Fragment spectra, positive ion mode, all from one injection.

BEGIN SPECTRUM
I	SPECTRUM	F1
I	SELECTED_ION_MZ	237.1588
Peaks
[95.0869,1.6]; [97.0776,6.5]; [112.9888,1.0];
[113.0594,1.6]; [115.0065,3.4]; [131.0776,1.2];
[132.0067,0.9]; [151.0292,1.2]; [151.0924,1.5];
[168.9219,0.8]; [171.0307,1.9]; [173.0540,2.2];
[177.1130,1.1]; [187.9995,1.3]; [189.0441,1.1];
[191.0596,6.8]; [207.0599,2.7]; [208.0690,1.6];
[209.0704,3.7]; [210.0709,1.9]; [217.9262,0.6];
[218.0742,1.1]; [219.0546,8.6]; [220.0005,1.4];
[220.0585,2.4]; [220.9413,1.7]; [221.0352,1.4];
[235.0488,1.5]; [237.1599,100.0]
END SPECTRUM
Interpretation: By mass alone: 97.0776 C5H9N2+, 95.0869 C7H11+. RT = 1.9 min

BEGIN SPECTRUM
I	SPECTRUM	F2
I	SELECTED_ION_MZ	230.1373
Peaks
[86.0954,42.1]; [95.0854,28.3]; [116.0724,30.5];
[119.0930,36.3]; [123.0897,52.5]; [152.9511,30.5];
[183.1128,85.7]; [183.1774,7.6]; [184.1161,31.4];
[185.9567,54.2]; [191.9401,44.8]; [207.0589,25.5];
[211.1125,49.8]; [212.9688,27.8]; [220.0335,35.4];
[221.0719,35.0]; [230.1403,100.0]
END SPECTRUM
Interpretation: By mass alone: 86.0954 C5H12N+. RT = 1.3 min

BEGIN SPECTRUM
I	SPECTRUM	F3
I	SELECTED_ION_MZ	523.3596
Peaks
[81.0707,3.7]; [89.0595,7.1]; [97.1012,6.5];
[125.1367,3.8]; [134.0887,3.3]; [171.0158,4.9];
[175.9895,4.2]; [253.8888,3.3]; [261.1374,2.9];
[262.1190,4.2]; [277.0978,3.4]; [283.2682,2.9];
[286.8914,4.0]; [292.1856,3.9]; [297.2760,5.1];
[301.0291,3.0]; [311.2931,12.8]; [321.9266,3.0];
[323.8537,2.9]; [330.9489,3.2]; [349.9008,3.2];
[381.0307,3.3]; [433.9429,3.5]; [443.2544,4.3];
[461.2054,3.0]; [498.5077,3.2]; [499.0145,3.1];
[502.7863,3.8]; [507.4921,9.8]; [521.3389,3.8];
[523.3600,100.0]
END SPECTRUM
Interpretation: By mass alone: 97.1012 C7H13+, 89.0595 C4H9O2+, 81.0707 C6H9+. RT = 7.5 min

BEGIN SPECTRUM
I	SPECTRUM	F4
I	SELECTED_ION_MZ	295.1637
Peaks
[95.0859,4.2] "C7H11+"; [158.9622,3.6]; [217.9057,5.4];
[233.0793,6.5]; [233.9010,4.3]; [240.0914,4.7];
[249.1593,77.4] "C14H21N2O2+ (CH2O2 lost)"; [249.1935,4.8]; [258.1599,5.3];
[271.0404,4.8]; [275.0846,3.7]; [276.9340,5.9];
[295.1642,100.0] "precursor"
END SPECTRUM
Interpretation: Ion C15H23N2O4+, likely [M+H]+ of C15H22N2O4; structure open. This scan alone may not settle the call. RT = 2.0 min.
Structure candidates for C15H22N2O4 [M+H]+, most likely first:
0.10 H-Tyr-Leu-OH, CC(C)CC(NC(=O)C(N)Cc1ccc(O)cc1)C(=O)O
0.90 something else

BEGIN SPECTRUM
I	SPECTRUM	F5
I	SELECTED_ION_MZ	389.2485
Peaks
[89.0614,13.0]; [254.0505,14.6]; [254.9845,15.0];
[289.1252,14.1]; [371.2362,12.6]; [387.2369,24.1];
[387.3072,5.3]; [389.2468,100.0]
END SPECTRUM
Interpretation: Mass differences fit H2O to 371.2362. By mass alone: 89.0614 C4H9O2+. RT = 9.6 min

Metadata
Sample origin: Homo sapiens
Instrument: maXis
Preparation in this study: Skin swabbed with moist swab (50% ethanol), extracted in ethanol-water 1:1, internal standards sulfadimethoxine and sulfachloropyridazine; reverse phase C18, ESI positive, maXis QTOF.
Method: C18 reverse phase, ESI positive, maXis
Material: facial skin swab
Extract: ethanol-water 1:1
Clinical group: healthy
Data set: Shiseido skin samples
MassIVE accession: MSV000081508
